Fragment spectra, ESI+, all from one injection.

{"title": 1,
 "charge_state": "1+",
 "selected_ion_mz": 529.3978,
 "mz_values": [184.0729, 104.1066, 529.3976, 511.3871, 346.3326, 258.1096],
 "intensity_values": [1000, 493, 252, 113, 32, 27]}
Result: Tentative formulas, best first: C32H53N2O4+, score 0.83; C25H58N2O7P+, score 0.15. Top candidate: [M+H]+ of C32H52N2O4. Assuming C32H53N2O4+: peaks explained: 511.3871 C32H51N2O3+, 104.1066 C5H14NO+. Precursor loses H2O to 511.3871. RT 475 s.

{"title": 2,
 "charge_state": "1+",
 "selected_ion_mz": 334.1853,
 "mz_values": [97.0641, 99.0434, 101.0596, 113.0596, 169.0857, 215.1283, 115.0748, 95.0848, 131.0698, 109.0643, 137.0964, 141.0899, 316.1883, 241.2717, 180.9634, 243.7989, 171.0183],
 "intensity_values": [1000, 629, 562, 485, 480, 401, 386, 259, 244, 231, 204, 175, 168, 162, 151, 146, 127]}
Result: Ion formula probably C15H28NO7+. The call may need more than this one scan. RT 503 s.
Annotated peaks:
95.0848: C7H11+
97.0641: C6H9O+
99.0434: C5H7O2+
101.0596: C5H9O2+
109.0643: C7H9O+
113.0596: C6H9O2+
115.0748: C6H11O2+
131.0698: C6H11O3+
137.0964: C9H13O+ (loss of C6H15NO6)
141.0899: C8H13O2+ (loss of C7H15NO5)
169.0857: C9H13O3+ (loss of C6H15NO4)
215.1283: C11H19O4+ (loss of C4H9NO3)

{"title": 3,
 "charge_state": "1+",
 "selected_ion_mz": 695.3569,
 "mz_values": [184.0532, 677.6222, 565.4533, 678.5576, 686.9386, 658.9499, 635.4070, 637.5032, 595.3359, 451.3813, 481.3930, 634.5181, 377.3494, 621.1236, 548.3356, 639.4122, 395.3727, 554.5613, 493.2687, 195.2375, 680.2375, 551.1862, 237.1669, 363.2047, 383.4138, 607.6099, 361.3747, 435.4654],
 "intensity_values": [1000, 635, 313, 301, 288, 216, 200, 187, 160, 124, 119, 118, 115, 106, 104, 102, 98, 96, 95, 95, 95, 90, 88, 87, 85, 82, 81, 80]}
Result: Ion formula probably C35H57N2O8P2+. Another ion of the same compound would help confirm this. RT 486 s.

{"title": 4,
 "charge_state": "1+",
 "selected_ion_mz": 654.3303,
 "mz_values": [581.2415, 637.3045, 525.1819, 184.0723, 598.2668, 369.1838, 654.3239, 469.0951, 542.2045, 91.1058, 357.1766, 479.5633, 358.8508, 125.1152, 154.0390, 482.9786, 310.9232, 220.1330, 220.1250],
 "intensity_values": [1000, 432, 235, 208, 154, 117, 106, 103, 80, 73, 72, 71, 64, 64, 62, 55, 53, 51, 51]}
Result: Ion formula probably C33H54NO8P2+. RT 484 s.
Annotated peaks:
184.0723: C5H15NO4P+
220.1330: C13H18NO2+
542.2045: C25H38NO8P2+ (loss of C8H16)
581.2415: C29H43O8P2+ (loss of C4H11N)
598.2668: C29H46NO8P2+ (loss of C4H8)
637.3045: C33H51O8P2+ (loss of NH3)
654.3239: precursor

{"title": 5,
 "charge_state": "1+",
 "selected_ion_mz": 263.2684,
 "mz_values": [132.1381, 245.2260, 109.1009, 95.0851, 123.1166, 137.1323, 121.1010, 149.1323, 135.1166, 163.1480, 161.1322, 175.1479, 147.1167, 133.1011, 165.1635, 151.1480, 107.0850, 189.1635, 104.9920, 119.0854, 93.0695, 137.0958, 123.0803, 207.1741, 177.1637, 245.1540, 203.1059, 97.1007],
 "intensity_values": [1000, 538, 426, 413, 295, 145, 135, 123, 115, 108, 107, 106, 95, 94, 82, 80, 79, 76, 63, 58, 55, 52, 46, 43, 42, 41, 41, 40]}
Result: Ion formula probably C14H35N2O2+. This scan alone may not settle the call. RT 512 s.
Annotated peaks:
93.0695: C7H9+ (loss of C7H26N2O2)
95.0851: C7H11+ (loss of C7H24N2O2)
107.0850: C8H11+ (loss of C6H24N2O2)
109.1009: C8H13+ (loss of C6H22N2O2)
121.1010: C9H13+ (loss of C5H22N2O2)
123.1166: C9H15+ (loss of C5H20N2O2)
132.1381: C7H18NO+ (loss of C7H17NO)
135.1166: C10H15+ (loss of C4H20N2O2)
137.1323: C10H17+ (loss of C4H18N2O2)

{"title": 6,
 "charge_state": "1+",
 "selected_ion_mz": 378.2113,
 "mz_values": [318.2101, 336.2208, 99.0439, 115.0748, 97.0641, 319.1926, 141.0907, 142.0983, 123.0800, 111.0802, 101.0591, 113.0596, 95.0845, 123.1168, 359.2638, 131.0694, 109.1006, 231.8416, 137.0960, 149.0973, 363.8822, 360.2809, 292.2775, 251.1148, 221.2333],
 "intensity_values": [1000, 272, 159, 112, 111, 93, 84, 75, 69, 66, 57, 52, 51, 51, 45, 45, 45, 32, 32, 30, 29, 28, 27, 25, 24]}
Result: Small ions: 141.0907 C8H13O2+, 123.1168 C9H15+, 123.0800 C8H11O+, 113.0596 C6H9O2+, 111.0802 C7H11O+, 99.0439 C5H7O2+. RT 514 s.

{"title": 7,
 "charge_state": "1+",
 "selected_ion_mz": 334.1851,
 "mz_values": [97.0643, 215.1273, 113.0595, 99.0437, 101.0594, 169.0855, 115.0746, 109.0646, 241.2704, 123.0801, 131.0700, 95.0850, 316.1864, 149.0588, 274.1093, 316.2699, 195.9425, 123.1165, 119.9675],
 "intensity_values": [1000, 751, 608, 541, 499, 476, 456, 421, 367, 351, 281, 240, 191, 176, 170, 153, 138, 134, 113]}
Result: Ion formula probably C15H28NO7+. The call may need more than this one scan. RT 490 s.
Annotated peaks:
95.0850: C7H11+
97.0643: C6H9O+
99.0437: C5H7O2+
101.0594: C5H9O2+
109.0646: C7H9O+
113.0595: C6H9O2+
115.0746: C6H11O2+
123.0801: C8H11O+
123.1165: C9H15+
131.0700: C6H11O3+
149.0588: C9H9O2+ (loss of C6H19NO5)
169.0855: C9H13O3+ (loss of C6H15NO4)
215.1273: C11H19O4+ (loss of C4H9NO3)

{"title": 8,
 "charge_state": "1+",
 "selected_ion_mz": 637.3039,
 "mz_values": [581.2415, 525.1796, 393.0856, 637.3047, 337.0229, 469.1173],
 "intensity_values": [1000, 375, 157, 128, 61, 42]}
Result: Ion formula probably C33H51O8P2+. Another ion of the same compound would help confirm this. RT 483 s.
Annotated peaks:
337.0229: C11H15O8P2+
393.0856: C15H23O8P2+
469.1173: C21H27O8P2+ (loss of C12H24)
525.1796: C25H35O8P2+ (loss of C8H16)
581.2415: C29H43O8P2+ (loss of C4H8)
637.3047: precursor

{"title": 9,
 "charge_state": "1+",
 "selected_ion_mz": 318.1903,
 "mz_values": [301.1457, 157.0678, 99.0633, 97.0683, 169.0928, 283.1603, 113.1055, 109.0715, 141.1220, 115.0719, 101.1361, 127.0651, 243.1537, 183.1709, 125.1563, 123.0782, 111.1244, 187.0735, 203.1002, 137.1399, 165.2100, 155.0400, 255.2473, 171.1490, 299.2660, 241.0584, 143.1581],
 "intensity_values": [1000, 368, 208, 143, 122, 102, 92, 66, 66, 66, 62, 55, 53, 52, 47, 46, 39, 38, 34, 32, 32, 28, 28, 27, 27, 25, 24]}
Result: Ion formula C15H28NO6+; adduct and structure open. This scan alone may not settle the call. Some main peaks are unassigned, so the spectrum may be mixed. RT 508 s.

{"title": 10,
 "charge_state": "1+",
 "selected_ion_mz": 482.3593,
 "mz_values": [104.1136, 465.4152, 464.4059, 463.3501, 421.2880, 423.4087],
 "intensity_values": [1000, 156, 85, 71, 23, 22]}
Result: Ion formula C24H53NO6P+; adduct and structure open. This scan alone may not settle the call. Some main peaks are unassigned, so the spectrum may be mixed. RT 498 s.

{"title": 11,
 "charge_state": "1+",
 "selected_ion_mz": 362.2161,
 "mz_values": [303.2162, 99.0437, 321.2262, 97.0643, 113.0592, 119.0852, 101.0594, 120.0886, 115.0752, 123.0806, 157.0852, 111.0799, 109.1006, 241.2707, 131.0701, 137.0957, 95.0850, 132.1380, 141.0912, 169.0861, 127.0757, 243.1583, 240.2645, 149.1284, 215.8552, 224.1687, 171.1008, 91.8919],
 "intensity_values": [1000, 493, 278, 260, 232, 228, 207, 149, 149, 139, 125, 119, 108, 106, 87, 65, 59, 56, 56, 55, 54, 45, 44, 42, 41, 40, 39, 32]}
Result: Likely formula C17H28O7 ([M+NH4]+, ion C17H32NO7+). This scan alone may not settle the call. RT 489 s.
Annotated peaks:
95.0850: C7H11+
97.0643: C6H9O+
99.0437: C5H7O2+
101.0594: C5H9O2+
109.1006: C8H13+
111.0799: C7H11O+
113.0592: C6H9O2+
115.0752: C6H11O2+
119.0852: C9H11+
123.0806: C8H11O+
127.0757: C7H11O2+
131.0701: C6H11O3+
137.0957: C9H13O+
141.0912: C8H13O2+
157.0852: C8H13O3+
169.0861: C9H13O3+ (loss of C8H19NO4)
243.1583: C13H23O4+ (loss of C4H9NO3)
303.2162: C16H31O5+ (loss of CHNO2)

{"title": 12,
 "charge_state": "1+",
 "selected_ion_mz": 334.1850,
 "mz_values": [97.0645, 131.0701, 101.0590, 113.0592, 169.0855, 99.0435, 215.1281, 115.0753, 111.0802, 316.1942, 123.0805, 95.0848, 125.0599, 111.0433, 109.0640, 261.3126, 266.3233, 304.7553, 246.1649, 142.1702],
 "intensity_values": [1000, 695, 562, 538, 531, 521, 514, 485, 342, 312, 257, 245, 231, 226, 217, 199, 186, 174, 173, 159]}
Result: Likely formula C15H24O7 ([M+NH4]+, ion C15H28NO7+). This scan alone may not settle the call. RT 515 s.
Annotated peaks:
95.0848: C7H11+
97.0645: C6H9O+
99.0435: C5H7O2+
101.0590: C5H9O2+
109.0640: C7H9O+
111.0433: C6H7O2+
111.0802: C7H11O+
113.0592: C6H9O2+
115.0753: C6H11O2+
123.0805: C8H11O+
125.0599: C7H9O2+
131.0701: C6H11O3+
169.0855: C9H13O3+ (loss of C6H15NO4)
215.1281: C11H19O4+ (loss of C4H9NO3)

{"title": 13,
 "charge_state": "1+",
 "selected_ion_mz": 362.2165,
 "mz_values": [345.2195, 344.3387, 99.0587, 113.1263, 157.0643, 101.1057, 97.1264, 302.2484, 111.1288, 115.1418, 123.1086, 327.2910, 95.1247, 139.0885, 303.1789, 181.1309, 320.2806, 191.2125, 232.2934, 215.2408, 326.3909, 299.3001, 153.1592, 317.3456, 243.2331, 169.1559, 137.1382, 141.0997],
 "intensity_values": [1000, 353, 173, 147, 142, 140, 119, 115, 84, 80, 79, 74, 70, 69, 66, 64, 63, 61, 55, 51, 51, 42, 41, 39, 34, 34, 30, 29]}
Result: Ion formula C17H32NO7+; adduct and structure open. This scan alone may not settle the call. RT 505 s.

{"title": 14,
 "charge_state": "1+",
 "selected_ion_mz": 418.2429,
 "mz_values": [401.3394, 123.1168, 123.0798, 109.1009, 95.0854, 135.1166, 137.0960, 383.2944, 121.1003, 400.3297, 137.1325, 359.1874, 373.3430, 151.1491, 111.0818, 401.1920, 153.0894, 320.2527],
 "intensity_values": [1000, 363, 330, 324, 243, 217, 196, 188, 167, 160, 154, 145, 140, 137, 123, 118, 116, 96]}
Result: Ion formula probably C20H36NO8+. This scan alone may not settle the call. RT 512 s.

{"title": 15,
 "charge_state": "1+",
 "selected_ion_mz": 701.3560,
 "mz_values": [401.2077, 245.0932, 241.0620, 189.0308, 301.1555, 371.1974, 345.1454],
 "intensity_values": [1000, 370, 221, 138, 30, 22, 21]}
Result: Ion formula probably C35H59O10P2+. RT 514 s.
Annotated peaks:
189.0308: C7H10O4P+
241.0620: C11H14O4P+
245.0932: C11H18O4P+
401.2077: C20H34O6P+

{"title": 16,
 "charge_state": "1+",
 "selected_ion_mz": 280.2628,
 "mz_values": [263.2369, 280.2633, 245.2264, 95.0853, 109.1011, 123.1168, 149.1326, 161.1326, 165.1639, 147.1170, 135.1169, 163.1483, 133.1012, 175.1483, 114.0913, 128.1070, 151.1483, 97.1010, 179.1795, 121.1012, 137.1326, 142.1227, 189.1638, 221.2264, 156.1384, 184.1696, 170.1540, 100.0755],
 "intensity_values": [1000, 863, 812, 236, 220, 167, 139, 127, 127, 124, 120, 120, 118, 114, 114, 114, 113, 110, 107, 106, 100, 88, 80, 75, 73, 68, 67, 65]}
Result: Probably FA 18:2 amide, C18H33NO, as [M+H]+. RT 499 s.
Annotated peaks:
95.0853: C7H11+ (loss of C11H23NO)
97.1010: C7H13+ (loss of C11H21NO)
100.0755: C5H10NO+ (loss of C13H24)
109.1011: C8H13+ (loss of C10H21NO)
114.0913: C6H12NO+ (loss of C12H22)
121.1012: C9H13+ (loss of C9H21NO)
123.1168: C9H15+ (loss of C9H19NO)
128.1070: C7H14NO+ (loss of C11H20)
133.1012: C10H13+ (loss of C8H21NO)
135.1169: C10H15+ (loss of C8H19NO)
137.1326: C10H17+ (loss of C8H17NO)
142.1227: C8H16NO+ (loss of C10H18)
147.1170: C11H15+ (loss of C7H19NO)
149.1326: C11H17+ (loss of C7H17NO)
151.1483: C11H19+ (loss of C7H15NO)
156.1384: C9H18NO+ (loss of C9H16)
163.1483: C12H19+ (loss of C6H15NO)
165.1639: C12H21+ (loss of C6H13NO)
170.1540: C10H20NO+ (loss of C8H14)
179.1795: C13H23+ (loss of C5H11NO)
184.1696: C11H22NO+ (loss of C7H12)
221.2264: C16H29+ (loss of C2H5NO)
245.2264: C18H29+ (loss of H2O + NH3)
263.2369: C18H31O+ (loss of NH3)
280.2633: precursor

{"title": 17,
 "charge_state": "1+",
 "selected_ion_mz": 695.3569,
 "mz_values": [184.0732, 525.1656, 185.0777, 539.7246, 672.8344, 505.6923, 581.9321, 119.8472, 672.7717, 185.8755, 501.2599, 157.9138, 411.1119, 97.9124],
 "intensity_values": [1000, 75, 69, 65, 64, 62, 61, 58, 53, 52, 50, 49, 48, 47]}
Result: Ion formula probably C35H57N2O8P2+. Another ion of the same compound would help confirm this. RT 485 s.
Annotated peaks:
184.0732: C5H15NO4P+
411.1119: C19H25O6P2+

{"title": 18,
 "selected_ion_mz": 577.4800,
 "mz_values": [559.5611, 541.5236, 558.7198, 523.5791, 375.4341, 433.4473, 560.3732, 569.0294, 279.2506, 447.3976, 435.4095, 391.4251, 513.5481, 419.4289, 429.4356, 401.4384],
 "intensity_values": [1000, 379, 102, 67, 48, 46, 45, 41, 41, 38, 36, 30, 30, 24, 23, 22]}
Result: Ion formula C36H65O5+; adduct and structure open. This scan alone may not settle the call. Some main peaks are unassigned, so the spectrum may be mixed. RT 509 s.

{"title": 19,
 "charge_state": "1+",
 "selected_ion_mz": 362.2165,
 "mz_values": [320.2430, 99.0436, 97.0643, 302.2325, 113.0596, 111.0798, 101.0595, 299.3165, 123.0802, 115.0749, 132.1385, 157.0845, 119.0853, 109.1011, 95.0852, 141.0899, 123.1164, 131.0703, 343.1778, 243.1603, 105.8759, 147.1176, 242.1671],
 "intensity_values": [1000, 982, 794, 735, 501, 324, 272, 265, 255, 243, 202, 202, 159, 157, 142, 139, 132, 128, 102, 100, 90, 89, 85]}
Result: Ion formula C17H32NO7+; adduct and structure open. This scan alone may not settle the call. RT 505 s.
Annotated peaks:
95.0852: C7H11+
97.0643: C6H9O+
99.0436: C5H7O2+
101.0595: C5H9O2+
109.1011: C8H13+
111.0798: C7H11O+
113.0596: C6H9O2+
115.0749: C6H11O2+
119.0853: C9H11+
123.0802: C8H11O+
123.1164: C9H15+
131.0703: C6H11O3+
141.0899: C8H13O2+

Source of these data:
Organism or sample type: Homo sapiens
Mass spectrometer: LTQ Velos ETD
Method: LC-MS/MS lipidomics, positive mode
Material: blood plasma
Dataset: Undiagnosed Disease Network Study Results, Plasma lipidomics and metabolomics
